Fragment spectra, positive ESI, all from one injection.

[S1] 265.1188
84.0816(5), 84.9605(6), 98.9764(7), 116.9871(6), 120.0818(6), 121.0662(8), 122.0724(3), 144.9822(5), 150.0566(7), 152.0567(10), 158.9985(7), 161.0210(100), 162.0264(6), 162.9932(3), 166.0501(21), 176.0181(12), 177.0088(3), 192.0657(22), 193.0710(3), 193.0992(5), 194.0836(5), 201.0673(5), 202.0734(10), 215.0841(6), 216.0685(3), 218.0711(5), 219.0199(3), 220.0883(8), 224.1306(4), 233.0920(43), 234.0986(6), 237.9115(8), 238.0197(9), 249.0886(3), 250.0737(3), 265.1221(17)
Ion C13H17N2O4+, likely [M+H]+ of C13H16N2O4; structure open. RT 0.6 min.

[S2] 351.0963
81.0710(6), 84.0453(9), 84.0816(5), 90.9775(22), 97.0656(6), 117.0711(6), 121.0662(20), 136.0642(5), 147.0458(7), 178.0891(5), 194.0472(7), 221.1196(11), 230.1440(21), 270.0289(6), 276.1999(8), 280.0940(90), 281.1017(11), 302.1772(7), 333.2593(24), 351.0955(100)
Small ions: 97.0656 C6H9O+, 84.0816 C5H10N+, 84.0453 C4H6NO+. RT 2.5 min.

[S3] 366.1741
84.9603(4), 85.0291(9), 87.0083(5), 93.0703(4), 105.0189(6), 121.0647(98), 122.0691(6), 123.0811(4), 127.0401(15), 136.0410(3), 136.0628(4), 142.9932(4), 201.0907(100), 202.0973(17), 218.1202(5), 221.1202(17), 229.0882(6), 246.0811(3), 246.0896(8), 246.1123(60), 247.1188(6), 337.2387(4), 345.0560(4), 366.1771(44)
Tentative composition C15H28NO9+. A better scan would help confirm this. (p = 0.86). RT 2.7 min.
Assigned peaks: 85.0291 C4H5O2+; 87.0083 C3H3O3+; 93.0703 C7H9+; 105.0189 C3H5O4+; 121.0647 C8H9O+; 123.0811 C8H11O+; 201.0907 C13H13O2+; 246.1123 C14H16NO3+; 247.1188 C11H19O6+; 366.1771 C15H28NO9+ (precursor)

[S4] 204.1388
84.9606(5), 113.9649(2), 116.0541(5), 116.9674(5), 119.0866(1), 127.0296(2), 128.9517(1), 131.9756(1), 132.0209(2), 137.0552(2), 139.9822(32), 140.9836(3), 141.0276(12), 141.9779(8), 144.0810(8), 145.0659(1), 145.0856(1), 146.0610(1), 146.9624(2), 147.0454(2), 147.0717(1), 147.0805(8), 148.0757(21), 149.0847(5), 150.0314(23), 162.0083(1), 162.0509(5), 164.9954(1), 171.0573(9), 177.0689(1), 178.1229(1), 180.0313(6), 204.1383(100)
Tentative composition C13H18NO+. RT 2.8 min.

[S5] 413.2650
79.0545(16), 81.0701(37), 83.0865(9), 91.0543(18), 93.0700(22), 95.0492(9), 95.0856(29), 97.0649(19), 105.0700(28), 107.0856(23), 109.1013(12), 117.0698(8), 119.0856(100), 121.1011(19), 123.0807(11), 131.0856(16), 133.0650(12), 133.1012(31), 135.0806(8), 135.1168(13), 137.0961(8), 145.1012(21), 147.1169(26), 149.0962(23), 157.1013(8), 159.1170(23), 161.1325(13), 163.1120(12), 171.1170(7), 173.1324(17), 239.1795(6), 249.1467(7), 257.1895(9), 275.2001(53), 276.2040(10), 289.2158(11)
Small ions: 173.1324 C13H17+, 171.1170 C13H15+, 161.1325 C12H17+, 159.1170 C12H15+, 157.1013 C12H13+, 147.1169 C11H15+, 145.1012 C11H13+, 135.1168 C10H15+, 133.1012 C10H13+, 131.0856 C10H11+, 121.1011 C9H13+, 119.0856 C9H11+, 117.0698 C9H9+, 109.1013 C8H13+, 107.0856 C8H11+, 105.0700 C8H9+, 95.0856 C7H11+, 93.0700 C7H9+, 91.0543 C7H7+, 83.0865 C6H11+, 81.0701 C6H9+, 79.0545 C6H7+. Possible markers: 91.0543 (benzyl or tropylium). Candidate ion formulas, none certain: C21H37N2O6+ (100% of fragment height). RT 5.1 min.

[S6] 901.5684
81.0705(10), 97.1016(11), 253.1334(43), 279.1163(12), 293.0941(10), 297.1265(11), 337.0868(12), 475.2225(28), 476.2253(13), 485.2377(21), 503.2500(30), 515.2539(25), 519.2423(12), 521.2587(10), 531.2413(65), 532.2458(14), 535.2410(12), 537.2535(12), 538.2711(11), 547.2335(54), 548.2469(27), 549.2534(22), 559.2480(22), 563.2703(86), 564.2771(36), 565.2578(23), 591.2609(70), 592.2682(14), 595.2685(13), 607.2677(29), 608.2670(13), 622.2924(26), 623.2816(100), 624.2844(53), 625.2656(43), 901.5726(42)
Small ions: 97.1016 C7H13+, 81.0705 C6H9+. RT 6.8 min.

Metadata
Organism or sample type: Zea mays
Instrument: Q-Exactive
Preparation in this study: Plant tissue dissected and extracted with methanol; untargeted LC-MS/MS on a Q-Exactive.
Run details: extract: methanol; treatment: untreated control; material: corn plant tissue
Data set: Corn-Bacillus Interaction V
Repository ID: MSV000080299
